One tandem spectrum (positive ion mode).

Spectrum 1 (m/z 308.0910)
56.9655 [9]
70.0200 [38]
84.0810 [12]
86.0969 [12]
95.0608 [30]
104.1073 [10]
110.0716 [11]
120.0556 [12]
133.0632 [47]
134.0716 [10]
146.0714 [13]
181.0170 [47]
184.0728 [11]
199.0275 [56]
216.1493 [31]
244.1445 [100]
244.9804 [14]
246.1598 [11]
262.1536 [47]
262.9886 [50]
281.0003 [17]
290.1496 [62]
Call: Small ions: 104.1073 C5H14NO+, 95.0608 C5H7N2+, 86.0969 C5H12N+, 84.0810 C5H10N+. Retention 2.8 min.

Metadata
Organism: Papio
Mass spectrometer: Q Exactive
Study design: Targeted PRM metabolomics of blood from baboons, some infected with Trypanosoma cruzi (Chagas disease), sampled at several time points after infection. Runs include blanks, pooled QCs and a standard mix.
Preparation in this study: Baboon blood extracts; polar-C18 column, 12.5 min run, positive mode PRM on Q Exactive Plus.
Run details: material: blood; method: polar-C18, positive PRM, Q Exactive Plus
Study: Massive UTEP BB Pos PRM 04192019
Accession: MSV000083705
